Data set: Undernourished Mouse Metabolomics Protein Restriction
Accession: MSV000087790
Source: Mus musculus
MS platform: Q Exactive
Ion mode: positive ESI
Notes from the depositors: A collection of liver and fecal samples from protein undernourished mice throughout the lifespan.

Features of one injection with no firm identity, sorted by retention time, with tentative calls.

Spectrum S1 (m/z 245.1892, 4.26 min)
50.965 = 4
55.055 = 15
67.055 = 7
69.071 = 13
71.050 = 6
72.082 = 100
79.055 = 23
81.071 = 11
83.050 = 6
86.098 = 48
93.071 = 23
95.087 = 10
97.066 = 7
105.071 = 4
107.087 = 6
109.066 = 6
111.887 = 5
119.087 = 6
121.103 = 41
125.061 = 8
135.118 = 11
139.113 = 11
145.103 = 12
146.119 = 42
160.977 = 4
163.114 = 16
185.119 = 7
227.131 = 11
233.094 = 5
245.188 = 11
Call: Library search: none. No formula scored well. Low-mass fragments fit 135.118 C10H15+, 109.066 C7H9O+, 107.087 C8H11+, 95.087 C7H11+, 93.071 C7H9+, 83.050 C5H7O+, 81.071 C6H9+, 79.055 C6H7+, 71.050 C4H7O+, 69.071 C5H9+, 67.055 C5H7+, 55.055 C4H7+.

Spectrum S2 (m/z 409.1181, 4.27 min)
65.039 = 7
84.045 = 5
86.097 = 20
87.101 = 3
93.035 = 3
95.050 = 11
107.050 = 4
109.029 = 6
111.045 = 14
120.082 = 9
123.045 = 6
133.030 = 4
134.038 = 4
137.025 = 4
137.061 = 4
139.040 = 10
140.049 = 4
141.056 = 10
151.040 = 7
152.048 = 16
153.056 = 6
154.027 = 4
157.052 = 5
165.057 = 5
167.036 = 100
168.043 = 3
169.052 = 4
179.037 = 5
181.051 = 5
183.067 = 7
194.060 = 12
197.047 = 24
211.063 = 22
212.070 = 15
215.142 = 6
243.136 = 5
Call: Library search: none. Formula candidates: C17H21N4O6S+, score 0.24. Low-mass fragments fit 123.045 C7H7O2+, 120.082 C8H10N+, 111.045 C6H7O2+, 109.029 C6H5O2+, 95.050 C6H7O+, 86.097 C5H12N+, 84.045 C4H6NO+, 65.039 C5H5+. Possible markers: 86.097 (leucine or isoleucine immonium).

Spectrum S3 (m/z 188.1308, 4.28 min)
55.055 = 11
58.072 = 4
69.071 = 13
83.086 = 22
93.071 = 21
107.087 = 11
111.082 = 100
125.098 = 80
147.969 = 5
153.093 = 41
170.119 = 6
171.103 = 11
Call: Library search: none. No formula scored well. Precursor loses H2O + NH3 to 153.093. Low-mass fragments fit 170.119 C9H16NO2+, 111.082 C7H11O+, 83.086 C6H11+, 69.071 C5H9+, 55.055 C4H7+.

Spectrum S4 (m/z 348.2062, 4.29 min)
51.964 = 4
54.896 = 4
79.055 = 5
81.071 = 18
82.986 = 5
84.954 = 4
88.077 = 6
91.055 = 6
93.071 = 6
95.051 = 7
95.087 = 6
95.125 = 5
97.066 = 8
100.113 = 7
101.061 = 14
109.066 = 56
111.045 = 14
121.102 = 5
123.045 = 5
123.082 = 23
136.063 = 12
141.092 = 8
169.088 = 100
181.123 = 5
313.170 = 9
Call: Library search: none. No formula scored well. Low-mass fragments fit 141.092 C8H13O2+, 123.045 C7H7O2+, 111.045 C6H7O2+, 109.066 C7H9O+, 101.061 C5H9O2+, 100.113 C6H14N+, 95.087 C7H11+, 95.051 C6H7O+, 93.071 C7H9+, 91.055 C7H7+, 88.077 C4H10NO+, 81.071 C6H9+.

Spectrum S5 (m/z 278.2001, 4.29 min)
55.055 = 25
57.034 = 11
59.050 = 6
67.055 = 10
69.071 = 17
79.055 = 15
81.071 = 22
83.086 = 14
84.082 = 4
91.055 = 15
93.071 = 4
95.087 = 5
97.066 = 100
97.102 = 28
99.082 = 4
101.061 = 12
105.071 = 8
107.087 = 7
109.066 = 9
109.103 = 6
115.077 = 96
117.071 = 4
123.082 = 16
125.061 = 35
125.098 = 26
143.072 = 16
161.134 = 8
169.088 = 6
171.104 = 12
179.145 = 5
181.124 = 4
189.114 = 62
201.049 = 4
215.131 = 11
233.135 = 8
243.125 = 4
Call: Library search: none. No formula scored well. Low-mass fragments fit 97.102 C7H13+, 83.086 C6H11+, 69.071 C5H9+, 67.055 C5H7+, 59.050 C3H7O+, 57.034 C3H5O+, 55.055 C4H7+.

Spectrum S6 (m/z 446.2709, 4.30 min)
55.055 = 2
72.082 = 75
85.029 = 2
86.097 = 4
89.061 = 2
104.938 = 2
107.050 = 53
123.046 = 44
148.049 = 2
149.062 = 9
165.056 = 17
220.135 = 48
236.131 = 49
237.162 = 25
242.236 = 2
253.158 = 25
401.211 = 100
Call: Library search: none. No formula scored well. Precursor loses C2H7N to 401.211. Low-mass fragments fit 123.046 C7H7O2+, 107.050 C7H7O+, 72.082 C4H10N+.

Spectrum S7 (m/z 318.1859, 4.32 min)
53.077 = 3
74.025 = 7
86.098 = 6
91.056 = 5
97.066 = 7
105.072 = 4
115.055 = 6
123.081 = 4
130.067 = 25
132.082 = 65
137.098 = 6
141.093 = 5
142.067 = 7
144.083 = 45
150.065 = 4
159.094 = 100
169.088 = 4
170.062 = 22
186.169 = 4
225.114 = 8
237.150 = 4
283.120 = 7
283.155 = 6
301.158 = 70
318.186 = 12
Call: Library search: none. No formula scored well. Precursor loses NH3 to 301.158. Low-mass fragments fit 137.098 C9H13O+, 115.055 C9H7+, 97.066 C6H9O+, 86.098 C5H12N+, 74.025 C2H4NO2+.

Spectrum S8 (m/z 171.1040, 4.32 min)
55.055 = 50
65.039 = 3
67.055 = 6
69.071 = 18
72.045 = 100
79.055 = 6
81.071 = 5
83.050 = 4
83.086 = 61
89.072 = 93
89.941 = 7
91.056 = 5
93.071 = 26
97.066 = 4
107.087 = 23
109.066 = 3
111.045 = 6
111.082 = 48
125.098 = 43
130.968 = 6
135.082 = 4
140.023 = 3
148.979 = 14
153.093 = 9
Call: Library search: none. No formula scored well. Precursor loses CH2O2 to 125.098, C2H4O2 to 111.082, CH2O2 + H2O to 107.087. Low-mass fragments fit 111.082 C7H11O+, 111.045 C6H7O2+, 107.087 C8H11+, 93.071 C7H9+, 83.086 C6H11+, 79.055 C6H7+, 69.071 C5H9+, 67.055 C5H7+, 55.055 C4H7+.

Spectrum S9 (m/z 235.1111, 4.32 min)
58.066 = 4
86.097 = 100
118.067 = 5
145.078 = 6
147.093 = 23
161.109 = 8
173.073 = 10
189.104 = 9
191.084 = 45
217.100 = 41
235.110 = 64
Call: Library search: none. No formula scored well. Precursor loses H2O to 217.100. Low-mass fragments fit 118.067 C8H8N+, 86.097 C5H12N+. Possible markers: 86.097 (leucine or isoleucine immonium).

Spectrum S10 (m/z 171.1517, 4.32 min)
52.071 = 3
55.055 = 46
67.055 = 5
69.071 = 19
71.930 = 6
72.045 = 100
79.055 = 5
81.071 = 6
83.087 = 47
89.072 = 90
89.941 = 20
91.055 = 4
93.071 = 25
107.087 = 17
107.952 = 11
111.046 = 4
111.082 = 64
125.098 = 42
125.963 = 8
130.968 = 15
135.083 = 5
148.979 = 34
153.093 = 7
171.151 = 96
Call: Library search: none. No formula scored well. Low-mass fragments fit 111.082 C7H11O+, 89.072 C3H9N2O+, 83.087 C6H11+, 81.071 C6H9+, 72.045 C3H6NO+, 69.071 C5H9+, 55.055 C4H7+.

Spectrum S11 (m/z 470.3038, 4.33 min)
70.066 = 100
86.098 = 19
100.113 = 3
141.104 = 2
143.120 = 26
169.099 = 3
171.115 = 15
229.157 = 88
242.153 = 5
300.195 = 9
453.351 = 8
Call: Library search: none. No formula scored well. Low-mass fragments fit 86.098 C5H12N+, 70.066 C4H8N+. Possible markers: 86.098 (leucine or isoleucine immonium), 70.066 (proline immonium).

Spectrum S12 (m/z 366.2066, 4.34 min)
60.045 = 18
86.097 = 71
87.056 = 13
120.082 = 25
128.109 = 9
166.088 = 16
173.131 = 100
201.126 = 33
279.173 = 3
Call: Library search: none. No formula scored well. Low-mass fragments fit 87.056 C3H7N2O+, 86.097 C5H12N+, 60.045 C2H6NO+. Possible markers: 86.097 (leucine or isoleucine immonium).

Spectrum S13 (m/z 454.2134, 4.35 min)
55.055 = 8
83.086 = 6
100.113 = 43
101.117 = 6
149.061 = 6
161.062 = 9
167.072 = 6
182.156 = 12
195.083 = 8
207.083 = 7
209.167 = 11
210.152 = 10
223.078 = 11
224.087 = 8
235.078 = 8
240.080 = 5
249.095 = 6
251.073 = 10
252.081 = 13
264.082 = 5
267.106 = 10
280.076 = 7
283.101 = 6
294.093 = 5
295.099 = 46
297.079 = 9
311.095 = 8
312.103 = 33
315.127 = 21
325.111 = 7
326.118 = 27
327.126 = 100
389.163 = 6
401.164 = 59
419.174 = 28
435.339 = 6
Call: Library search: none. No formula scored well. Low-mass fragments fit 100.113 C6H14N+, 83.086 C6H11+, 55.055 C4H7+.

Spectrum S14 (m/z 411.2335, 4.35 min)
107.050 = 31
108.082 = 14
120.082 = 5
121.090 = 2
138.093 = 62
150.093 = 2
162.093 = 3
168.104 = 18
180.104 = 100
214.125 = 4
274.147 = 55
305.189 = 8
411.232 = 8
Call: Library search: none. No formula scored well. Low-mass fragments fit 120.082 C8H10N+, 108.082 C7H10N+, 107.050 C7H7O+.

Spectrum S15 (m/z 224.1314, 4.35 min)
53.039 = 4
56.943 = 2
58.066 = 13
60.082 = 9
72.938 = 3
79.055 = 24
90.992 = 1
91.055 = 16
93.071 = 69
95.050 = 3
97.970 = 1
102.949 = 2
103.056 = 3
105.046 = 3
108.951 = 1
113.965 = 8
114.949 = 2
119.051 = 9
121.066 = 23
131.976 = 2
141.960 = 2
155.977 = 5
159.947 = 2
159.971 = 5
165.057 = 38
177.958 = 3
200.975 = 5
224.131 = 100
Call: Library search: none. No formula scored well. Precursor loses C3H9N to 165.057. Low-mass fragments fit 121.066 C8H9O+, 60.082 C3H10N+, 58.066 C3H8N+.

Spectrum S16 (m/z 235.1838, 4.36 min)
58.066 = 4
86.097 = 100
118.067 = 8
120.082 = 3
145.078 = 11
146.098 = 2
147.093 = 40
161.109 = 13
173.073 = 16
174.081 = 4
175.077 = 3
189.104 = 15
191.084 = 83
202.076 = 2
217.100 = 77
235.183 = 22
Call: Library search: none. No formula scored well. Low-mass fragments fit 118.067 C8H8N+, 86.097 C5H12N+. Possible markers: 86.097 (leucine or isoleucine immonium).
